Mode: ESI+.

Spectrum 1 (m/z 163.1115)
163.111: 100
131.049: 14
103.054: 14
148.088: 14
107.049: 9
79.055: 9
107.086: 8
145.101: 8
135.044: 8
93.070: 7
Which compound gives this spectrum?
Composition C11H15O+; not identified further. CE 27.5.
Fragment ions: 79.055 C6H7+ | 93.070 C7H9+ | 103.054 C8H7+ | 107.049 C7H7O+ | 107.086 C8H11+ | 145.101 C11H13+ | 148.088 C10H12O+• | 163.111 C11H15O+ precursor

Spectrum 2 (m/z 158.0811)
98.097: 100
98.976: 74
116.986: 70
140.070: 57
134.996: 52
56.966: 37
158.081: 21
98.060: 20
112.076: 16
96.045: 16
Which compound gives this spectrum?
C7H12NO3+; most likely C7H11NO3 as [M+H]+. No structure assigned. CE 27.5.
Fragment ions: 96.045 C5H6NO+ | 98.060 C5H8NO+ | 112.076 C6H10NO+ | 140.070 C7H10NO2+ | 158.081 C7H12NO3+ precursor

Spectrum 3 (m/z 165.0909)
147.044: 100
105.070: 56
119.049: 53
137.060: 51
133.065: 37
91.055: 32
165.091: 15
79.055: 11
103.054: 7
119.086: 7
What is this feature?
C10H13O2+; most likely C10H12O2 as [M+H]+. No structure assigned. CE 27.5.
Structure candidates, most likely first: 0.14 Isoeugenol, CC=Cc1ccc(O)c(OC)c1 as [M+H]+ | 0.04 2-methoxy-5-[(E)-prop-1-enyl]phenol, CC=Cc1ccc(OC)c(O)c1 as [M+H]+ | 0.03 4-(1-hydroxypropyl)-2-methoxyphenol, CCC(O)c1ccc(O)c(OC)c1 as [M+H-H2O]+ | 0.79 something else
Fragment ions: 79.055 C6H7+ | 91.055 C7H7+ | 103.054 C8H7+ | 105.070 C8H9+ | 119.049 C8H7O+ | 119.086 C9H11+ | 133.065 C9H9O+ | 137.060 C8H9O2+ | 165.091 C10H13O2+ precursor

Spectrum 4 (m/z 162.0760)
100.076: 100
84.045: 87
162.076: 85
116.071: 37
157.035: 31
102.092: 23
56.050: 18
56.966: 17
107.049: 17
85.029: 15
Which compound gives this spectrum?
C6H12NO4+; most likely C6H11NO4 as [M+H]+. No structure assigned. CE 27.5.
Fragment ions: 56.050 C3H6N+ | 84.045 C4H6NO+ | 85.029 C4H5O2+ | 100.076 C5H10NO+ | 116.071 C5H10NO2+ | 162.076 C6H12NO4+ precursor

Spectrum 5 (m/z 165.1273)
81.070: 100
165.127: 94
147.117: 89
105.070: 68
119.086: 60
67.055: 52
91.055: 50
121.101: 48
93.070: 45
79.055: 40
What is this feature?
C11H17O+; most likely C11H16O as [M+H]+. No structure assigned. Class: Organooxygen compounds. CE 27.5.
Structure candidates for C11H16O [M+H]+, most likely first: 0.10 bicyclo[5.3.1]undec-7-en-2-one, O=C1CCCCC2=CCCC1C2 | 0.90 something else
Fragment ions: 67.055 C5H7+ | 79.055 C6H7+ | 81.070 C6H9+ | 91.055 C7H7+ | 93.070 C7H9+ | 105.070 C8H9+ | 119.086 C9H11+ | 121.101 C9H13+ | 147.117 C11H15+ | 165.127 C11H17O+ precursor

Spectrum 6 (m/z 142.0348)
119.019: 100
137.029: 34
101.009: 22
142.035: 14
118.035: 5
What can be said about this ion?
Reads as magnesium adduct ion (MgC4H8NO3+). CE 27.5.

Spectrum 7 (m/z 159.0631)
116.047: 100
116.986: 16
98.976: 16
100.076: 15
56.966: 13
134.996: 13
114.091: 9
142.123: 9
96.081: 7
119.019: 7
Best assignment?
No formula scored well. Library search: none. CE 27.5.

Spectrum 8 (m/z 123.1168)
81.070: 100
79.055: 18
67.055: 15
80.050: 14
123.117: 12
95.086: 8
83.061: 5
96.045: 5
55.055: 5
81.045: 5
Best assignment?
Ion formula probably C9H15+. This spectrum alone may not be enough to confirm it. CE 27.5.
Fragment ions: 55.055 C4H7+ | 67.055 C5H7+ | 79.055 C6H7+ | 81.070 C6H9+ | 95.086 C7H11+ | 123.117 C9H15+ precursor

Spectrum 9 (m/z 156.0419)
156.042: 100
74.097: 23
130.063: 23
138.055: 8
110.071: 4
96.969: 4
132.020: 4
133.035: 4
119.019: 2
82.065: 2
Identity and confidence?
Losses from the precursor: C3H9N to 96.969. No formula scored well. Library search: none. CE 27.5.

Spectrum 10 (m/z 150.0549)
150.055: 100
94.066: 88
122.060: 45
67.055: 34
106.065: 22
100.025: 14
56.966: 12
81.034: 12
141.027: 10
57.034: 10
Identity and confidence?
[M+H-H2O]+ of C8H9NO3, probably Pyridoxal, Cc1ncc(CO)c(C=O)c1O. Class: Pyridines and derivatives. CE 27.5.
Structure candidates for C8H9NO3 [M+H-H2O]+, most likely first: 0.71 Pyridoxal, Cc1ncc(CO)c(C=O)c1O | 0.29 something else
Fragment ions: 57.034 C3H5O+ | 67.055 C5H7+ | 81.034 C5H5O+ | 94.066 C6H8N+ | 106.065 C7H8N+ | 122.060 C7H8NO+ | 150.055 C8H8NO2+ precursor

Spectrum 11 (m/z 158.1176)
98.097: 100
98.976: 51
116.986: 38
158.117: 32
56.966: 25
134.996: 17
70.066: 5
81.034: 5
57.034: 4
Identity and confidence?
Composition C8H16NO2+; not identified further. CE 27.5.

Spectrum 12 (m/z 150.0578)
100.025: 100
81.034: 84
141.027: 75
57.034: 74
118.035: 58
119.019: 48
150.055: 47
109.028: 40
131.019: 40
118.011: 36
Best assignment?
No formula scored well. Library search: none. CE 27.5.

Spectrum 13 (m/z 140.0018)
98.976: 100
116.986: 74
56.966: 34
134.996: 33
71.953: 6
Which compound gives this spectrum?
Reads as inorganic or metal-containing ion. CE 27.5.

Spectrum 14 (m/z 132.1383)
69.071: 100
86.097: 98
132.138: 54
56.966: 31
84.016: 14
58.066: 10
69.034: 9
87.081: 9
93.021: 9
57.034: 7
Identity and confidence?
C7H18NO+; most likely C7H17NO as [M+H]+. No structure assigned. CE 27.5.
Fragment ions: 57.034 C3H5O+ | 58.066 C3H8N+ | 69.071 C5H9+ | 86.097 C5H12N+ | 87.081 C5H11O+ | 132.138 C7H18NO+ precursor

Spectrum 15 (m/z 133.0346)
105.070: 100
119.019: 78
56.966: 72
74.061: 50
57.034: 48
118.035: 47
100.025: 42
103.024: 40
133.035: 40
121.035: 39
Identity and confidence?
Losses from the precursor: CH2O to 103.024. No formula scored well. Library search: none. CE 27.5.

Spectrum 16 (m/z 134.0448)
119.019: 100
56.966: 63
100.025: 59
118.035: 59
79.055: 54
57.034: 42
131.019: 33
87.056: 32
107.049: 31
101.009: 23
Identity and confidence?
No formula scored well. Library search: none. CE 27.5.

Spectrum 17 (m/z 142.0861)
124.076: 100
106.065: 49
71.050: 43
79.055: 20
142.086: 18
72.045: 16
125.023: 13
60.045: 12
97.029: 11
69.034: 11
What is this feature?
C7H12NO2+; most likely C7H11NO2 as [M+H]+. No structure assigned. CE 27.5.
Fragment ions: 60.045 C2H6NO+ | 69.034 C4H5O+ | 71.050 C4H7O+ | 72.045 C3H6NO+ | 79.055 C6H7+ | 97.029 C5H5O2+ | 106.065 C7H8N+ | 124.076 C7H10NO+ | 142.086 C7H12NO2+ precursor

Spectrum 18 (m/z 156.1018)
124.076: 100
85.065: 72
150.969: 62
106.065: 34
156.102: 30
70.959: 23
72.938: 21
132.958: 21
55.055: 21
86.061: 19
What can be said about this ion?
C8H14NO2+; most likely C8H13NO2 as [M+H]+. No structure assigned. CE 27.5.
Fragment ions: 55.055 C4H7+ | 85.065 C5H9O+ | 86.061 C4H8NO+ | 106.065 C7H8N+ | 124.076 C7H10NO+ | 156.102 C8H14NO2+ precursor

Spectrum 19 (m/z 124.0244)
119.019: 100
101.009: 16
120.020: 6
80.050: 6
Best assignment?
Reads as magnesium adduct ion (MgC4H6NO2+). CE 27.5.

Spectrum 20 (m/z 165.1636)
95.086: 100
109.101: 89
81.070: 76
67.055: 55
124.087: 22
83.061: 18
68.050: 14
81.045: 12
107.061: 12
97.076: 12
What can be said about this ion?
Ion formula probably C12H21+. This spectrum alone may not be enough to confirm it. CE 27.5.
Fragment ions: 67.055 C5H7+ | 81.070 C6H9+ | 95.086 C7H11+ | 109.101 C8H13+

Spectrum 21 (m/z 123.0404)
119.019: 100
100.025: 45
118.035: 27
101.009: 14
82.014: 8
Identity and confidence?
Reads as magnesium adduct ion (MgC4H7N2O+). CE 27.5.

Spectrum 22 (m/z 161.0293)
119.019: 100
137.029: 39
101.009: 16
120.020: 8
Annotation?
Reads as magnesium adduct ion (MgC4H9O5+). CE 27.5.

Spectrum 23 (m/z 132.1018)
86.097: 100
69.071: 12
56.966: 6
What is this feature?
Tentatively Isoleucine, CCC(C)C(N)C(=O)O or a related isomer (C6H13NO2, [M+H]+). Class: Carboxylic acids and derivatives. CE 27.5.
Structure candidates for C6H13NO2 [M+H]+, most likely first: 0.53 Isoleucine, CCC(C)C(N)C(=O)O | 0.09 Leucine, CC(C)CC(N)C(=O)O | 0.03 Norleucine, CCCCC(N)C(=O)O | 0.35 something else
Fragment ions: 69.071 C5H9+ | 86.097 C5H12N+

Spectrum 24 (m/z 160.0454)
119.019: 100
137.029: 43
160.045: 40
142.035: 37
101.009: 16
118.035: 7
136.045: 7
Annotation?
Reads as magnesium adduct ion (MgC4H10NO4+). CE 27.5.

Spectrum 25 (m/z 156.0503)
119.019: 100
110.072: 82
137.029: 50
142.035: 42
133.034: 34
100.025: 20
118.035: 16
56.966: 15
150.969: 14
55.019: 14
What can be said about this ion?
Reads as magnesium adduct ion (MgC5H10NO3+). CE 27.5.

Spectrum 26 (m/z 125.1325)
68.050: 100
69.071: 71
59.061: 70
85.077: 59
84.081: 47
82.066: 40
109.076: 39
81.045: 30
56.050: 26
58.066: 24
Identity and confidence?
Losses from the precursor: C4H8 to 69.071. No formula scored well. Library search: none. CE 27.5.

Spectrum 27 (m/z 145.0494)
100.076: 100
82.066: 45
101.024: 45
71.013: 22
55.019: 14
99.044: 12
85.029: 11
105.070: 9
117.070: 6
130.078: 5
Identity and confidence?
Composition C6H9O4+; not identified further. Much of the strong signal is not assigned to this ion. CE 27.5.

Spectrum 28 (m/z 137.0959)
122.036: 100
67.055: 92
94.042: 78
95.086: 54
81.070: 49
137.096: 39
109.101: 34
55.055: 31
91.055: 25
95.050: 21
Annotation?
C9H13O+; most likely C9H12O as [M+H]+. No structure assigned. CE 27.5.
Structure candidates for C9H12O [M+H]+, most likely first: 0.40 Mesitol, Cc1cc(C)c(O)c(C)c1 | 0.20 2,4,4-trimethylcyclohexa-2,5-dien-1-one, CC1=CC(C)(C)C=CC1=O | 0.06 2,3,6-Trimethylphenol, Cc1ccc(C)c(O)c1C | 0.05 3,4,5-trimethylphenol, Cc1cc(O)cc(C)c1C | 0.04 2,3,5-trimethylphenol, Cc1cc(C)c(C)c(O)c1 | 0.25 something else
Fragment ions: 55.055 C4H7+ | 67.055 C5H7+ | 81.070 C6H9+ | 91.055 C7H7+ | 94.042 C6H6O+• | 95.050 C6H7O+ | 95.086 C7H11+ | 109.101 C8H13+ | 137.096 C9H13O+ precursor

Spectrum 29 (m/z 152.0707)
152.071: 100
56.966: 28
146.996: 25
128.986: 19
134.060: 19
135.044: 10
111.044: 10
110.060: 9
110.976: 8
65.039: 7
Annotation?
Composition C8H10NO2+; not identified further. CE 27.5.

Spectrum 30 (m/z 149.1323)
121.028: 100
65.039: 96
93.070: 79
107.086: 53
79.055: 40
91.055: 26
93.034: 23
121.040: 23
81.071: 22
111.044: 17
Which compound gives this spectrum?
Composition C11H17+; not identified further. CE 27.5.
Fragment ions: 65.039 C5H5+ | 79.055 C6H7+ | 81.071 C6H9+ | 91.055 C7H7+ | 93.070 C7H9+ | 107.086 C8H11+

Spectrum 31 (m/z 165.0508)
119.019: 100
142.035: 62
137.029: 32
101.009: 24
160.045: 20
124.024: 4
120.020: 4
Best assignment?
Reads as magnesium adduct ion (MgC6H9N2O2+). CE 27.5.

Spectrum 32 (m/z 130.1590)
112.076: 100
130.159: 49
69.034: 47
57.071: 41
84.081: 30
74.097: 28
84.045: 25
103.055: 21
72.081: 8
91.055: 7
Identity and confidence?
Ion formula probably C8H20N+. This spectrum alone may not be enough to confirm it. Much of the strong signal is not assigned to this ion. CE 27.5.

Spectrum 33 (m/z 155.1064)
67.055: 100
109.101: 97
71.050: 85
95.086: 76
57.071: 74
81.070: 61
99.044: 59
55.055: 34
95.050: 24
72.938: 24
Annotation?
C9H15O2+; most likely C9H14O2 as [M+H]+. No structure assigned. CE 27.5.
Structure candidates for C9H14O2 [M+H]+, most likely first: 0.21 5-pent-1-enyloxolan-2-one, CCCC=CC1CCC(=O)O1 | 0.79 something else
Fragment ions: 55.055 C4H7+ | 57.071 C4H9+ | 67.055 C5H7+ | 71.050 C4H7O+ | 81.070 C6H9+ | 95.050 C6H7O+ | 95.086 C7H11+ | 99.044 C5H7O2+ | 109.101 C8H13+

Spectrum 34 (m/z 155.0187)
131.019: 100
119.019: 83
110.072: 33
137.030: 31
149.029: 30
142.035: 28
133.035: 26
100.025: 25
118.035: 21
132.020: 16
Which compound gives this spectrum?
Reads as magnesium adduct ion (MgC5H7O4+). CE 27.5.
